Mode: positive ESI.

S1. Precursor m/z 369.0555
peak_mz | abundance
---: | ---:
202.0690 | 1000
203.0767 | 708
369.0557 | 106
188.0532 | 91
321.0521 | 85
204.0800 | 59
Ion C19H17N2S3+, likely [M+H]+ of C19H16N2S3; structure open. Likely class: Benzothiazoles. (p = 0.77). RT = 2535 s.
Peaks:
- 188.0532 = C11H10NS+
- 202.0690 = C12H12NS+
- 203.0767 = C12H13NS+•
- 321.0521 = C18H13N2S2+ (loss of CH4S)
- 369.0557 = C19H17N2S3+ precursor

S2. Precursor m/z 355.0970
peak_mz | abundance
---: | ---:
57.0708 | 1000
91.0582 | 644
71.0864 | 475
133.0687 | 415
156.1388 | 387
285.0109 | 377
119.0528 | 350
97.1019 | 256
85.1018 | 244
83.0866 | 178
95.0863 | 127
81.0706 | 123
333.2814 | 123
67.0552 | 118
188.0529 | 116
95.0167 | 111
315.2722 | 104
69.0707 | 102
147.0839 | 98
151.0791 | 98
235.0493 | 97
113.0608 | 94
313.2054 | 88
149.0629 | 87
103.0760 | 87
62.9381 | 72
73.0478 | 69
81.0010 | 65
Fragments with one fitting formula: 113.0608 C6H9O2+, 103.0760 C5H11O2+, 97.1019 C7H13+, 95.0863 C7H11+, 85.1018 C6H13+, 83.0866 C6H11+, 81.0706 C6H9+, 71.0864 C5H11+, 69.0707 C5H9+, 67.0552 C5H7+, 57.0708 C4H9+. Candidate ion formulas, none certain: C15H19N2O6S+, score 0.14. RT = 2530 s

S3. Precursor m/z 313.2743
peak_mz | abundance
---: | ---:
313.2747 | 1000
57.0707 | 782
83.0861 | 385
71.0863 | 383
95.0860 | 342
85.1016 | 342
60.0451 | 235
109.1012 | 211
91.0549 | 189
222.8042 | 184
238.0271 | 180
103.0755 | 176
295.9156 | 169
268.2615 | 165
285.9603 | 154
Ion formula C19H37O3+; adduct and structure open. (p = 0.98). RT = 2530 s.
Peaks:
- 57.0707 = C4H9+
- 71.0863 = C5H11+
- 83.0861 = C6H11+
- 85.1016 = C6H13+
- 91.0549 = C7H7+
- 95.0860 = C7H11+
- 103.0755 = C5H11O2+
- 109.1012 = C8H13+
- 313.2747 = C19H37O3+ precursor

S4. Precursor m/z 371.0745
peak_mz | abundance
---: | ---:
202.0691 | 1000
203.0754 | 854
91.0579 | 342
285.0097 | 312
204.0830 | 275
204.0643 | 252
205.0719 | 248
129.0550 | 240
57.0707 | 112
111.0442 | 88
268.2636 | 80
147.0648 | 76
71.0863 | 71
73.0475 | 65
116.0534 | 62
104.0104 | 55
Fragments with one fitting formula: 71.0863 C5H11+, 57.0707 C4H9+. RT = 2531 s

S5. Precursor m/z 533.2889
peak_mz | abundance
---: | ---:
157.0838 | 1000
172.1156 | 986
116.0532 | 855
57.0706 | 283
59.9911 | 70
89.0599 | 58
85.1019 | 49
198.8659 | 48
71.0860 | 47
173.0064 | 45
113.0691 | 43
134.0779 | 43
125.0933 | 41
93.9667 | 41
Fragments with one fitting formula: 89.0599 C4H9O2+, 57.0706 C4H9+. RT = 2536 s

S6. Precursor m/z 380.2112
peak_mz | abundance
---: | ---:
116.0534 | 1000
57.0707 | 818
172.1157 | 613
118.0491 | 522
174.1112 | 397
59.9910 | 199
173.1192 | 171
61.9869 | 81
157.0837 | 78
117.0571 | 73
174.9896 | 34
Fragments with one fitting formula: 57.0707 C4H9+. Candidate ion formulas, none certain: C17H34NO6S+, score 0.09. RT = 2539 s

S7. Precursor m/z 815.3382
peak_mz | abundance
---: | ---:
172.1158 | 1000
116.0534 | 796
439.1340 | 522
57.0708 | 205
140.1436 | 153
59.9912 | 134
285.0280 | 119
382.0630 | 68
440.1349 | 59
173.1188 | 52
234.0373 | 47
Fragments with one fitting formula: 140.1436 C9H18N+, 57.0708 C4H9+. RT = 2532 s

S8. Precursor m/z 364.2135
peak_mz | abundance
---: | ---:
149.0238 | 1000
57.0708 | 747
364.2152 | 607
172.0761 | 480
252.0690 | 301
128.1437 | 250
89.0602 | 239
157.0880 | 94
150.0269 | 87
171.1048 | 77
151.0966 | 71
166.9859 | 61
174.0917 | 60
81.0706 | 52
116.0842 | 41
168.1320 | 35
Fragments with one fitting formula: 128.1437 C8H18N+, 89.0602 C4H9O2+, 81.0706 C6H9+, 57.0708 C4H9+. Candidate ion formulas, none certain: C20H30NO5+, score 0.40. RT = 2530 s

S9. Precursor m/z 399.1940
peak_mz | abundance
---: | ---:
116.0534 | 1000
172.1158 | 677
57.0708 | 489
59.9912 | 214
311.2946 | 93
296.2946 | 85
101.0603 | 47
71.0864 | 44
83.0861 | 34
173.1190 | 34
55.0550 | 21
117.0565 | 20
Best ion formula, uncertain: C18H36N2NaS3+. (p = 0.59). RT = 2532 s.
Structure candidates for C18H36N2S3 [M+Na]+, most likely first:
- dibutylcarbamothioyl N,N-dibutylcarbamodithioate, CCCCN(CCCC)C(=S)SC(=S)N(CCCC)CCCC: 26%
- not listed: 74%
Peaks:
- 57.0708 = C4H9+
- 59.9912 = CH2NS+
- 71.0864 = C5H11+
- 116.0534 = C5H10NS+
- 172.1158 = C9H18NS+

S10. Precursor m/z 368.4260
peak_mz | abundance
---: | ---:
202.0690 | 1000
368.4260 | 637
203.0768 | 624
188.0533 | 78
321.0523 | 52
Best ion formula, uncertain: C25H54N+. This scan alone may not settle the call. Some main peaks are unassigned, so the spectrum may be mixed. RT = 2536 s

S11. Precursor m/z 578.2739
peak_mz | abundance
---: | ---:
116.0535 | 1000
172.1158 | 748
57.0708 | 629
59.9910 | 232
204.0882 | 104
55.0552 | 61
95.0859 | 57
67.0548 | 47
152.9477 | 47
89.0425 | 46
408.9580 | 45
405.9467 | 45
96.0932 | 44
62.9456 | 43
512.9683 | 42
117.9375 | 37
Fragments with one fitting formula: 95.0859 C7H11+, 57.0708 C4H9+, 55.0552 C4H7+. RT = 2535 s

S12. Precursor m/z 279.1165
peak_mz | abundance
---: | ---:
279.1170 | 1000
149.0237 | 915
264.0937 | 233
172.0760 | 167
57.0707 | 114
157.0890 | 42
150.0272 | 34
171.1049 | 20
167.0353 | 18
Ion C14H19N2O2S+, likely [M+H]+ of C14H18N2O2S; structure open. RT = 2532 s

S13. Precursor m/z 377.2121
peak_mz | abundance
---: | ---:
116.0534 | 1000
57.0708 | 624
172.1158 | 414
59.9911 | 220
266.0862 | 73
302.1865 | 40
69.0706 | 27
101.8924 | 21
Best ion formula, uncertain: C18H37N2S3+. (p = 0.67). RT = 2532 s.
Structure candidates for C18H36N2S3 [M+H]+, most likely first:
- dibutylcarbamothioyl N,N-dibutylcarbamodithioate, CCCCN(CCCC)C(=S)SC(=S)N(CCCC)CCCC: 30%
- CC(C)CN(CC(C)C)C(=S)SC(=S)N(CC(C)C)CC(C)C: 13%
- not listed: 57%
Peaks:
- 57.0708 = C4H9+
- 59.9911 = CH2NS+
- 116.0534 = C5H10NS+
- 172.1158 = C9H18NS+

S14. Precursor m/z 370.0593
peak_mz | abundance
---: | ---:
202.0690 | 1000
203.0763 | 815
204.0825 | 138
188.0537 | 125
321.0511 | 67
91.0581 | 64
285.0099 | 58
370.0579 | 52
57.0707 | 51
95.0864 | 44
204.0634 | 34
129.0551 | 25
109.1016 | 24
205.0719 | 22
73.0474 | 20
Best ion formula, uncertain: C19H17N2S3+. The selected precursor is its M+1 isotope peak. (p = 0.74). RT = 2536 s

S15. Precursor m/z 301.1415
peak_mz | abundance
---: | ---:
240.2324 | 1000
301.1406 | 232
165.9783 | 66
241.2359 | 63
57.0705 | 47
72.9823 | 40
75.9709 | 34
Ion formula C16H22NaO4+; adduct and structure open. Another ion of the same compound would help confirm this. RT = 2531 s

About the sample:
Source given for the study: environmental samples
Method: amino acid targeted analysis
Material: fracking fluid
Title: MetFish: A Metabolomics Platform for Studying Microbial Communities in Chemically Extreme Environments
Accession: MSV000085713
